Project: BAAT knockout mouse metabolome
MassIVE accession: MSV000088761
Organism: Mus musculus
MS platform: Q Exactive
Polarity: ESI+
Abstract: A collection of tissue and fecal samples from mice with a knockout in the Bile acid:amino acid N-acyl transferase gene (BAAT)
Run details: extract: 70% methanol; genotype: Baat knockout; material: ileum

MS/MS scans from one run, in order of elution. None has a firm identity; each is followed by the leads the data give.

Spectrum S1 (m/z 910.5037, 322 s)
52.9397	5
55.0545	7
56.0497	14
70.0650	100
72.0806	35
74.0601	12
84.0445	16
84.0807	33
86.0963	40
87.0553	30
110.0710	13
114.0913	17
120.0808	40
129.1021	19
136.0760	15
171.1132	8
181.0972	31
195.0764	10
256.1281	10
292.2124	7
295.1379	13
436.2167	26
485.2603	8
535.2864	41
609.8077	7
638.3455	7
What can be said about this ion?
By mass alone: 120.0808 C8H10N+, 86.0963 C5H12N+, 84.0807 C5H10N+, 72.0806 C4H10N+, 70.0650 C4H8N+. Often a marker: 120.0808 (phenylalanine immonium), 86.0963 (leucine or isoleucine immonium), 84.0807 (lysine or pipecolate immonium); isomers are possible.

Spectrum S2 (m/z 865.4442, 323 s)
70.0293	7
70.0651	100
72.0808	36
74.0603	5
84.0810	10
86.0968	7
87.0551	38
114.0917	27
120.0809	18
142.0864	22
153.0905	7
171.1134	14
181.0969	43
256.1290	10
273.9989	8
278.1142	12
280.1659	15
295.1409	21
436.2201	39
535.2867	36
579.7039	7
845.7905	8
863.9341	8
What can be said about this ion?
By mass alone: 142.0864 C7H12NO2+, 114.0917 C6H12NO+, 87.0551 C3H7N2O+, 72.0808 C4H10N+, 70.0651 C4H8N+. Often a marker: 70.0651 (proline immonium); isomers are possible.

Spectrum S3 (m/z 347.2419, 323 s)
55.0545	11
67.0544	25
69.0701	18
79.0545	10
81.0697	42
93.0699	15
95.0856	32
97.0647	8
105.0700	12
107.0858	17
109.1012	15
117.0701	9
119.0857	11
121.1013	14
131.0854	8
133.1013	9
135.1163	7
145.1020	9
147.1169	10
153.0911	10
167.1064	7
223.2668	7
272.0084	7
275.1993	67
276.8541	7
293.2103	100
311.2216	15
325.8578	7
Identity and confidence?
Ion C18H35O6+, likely [M+H]+ of C18H34O6; structure open.
Candidates for C18H34O6 [M+H]+, with the chance of each: Phloionic acid, O=C(O)CCCCCCCC(O)C(O)CCCCCCCC(=O)O, p=30%; something else, p=70%
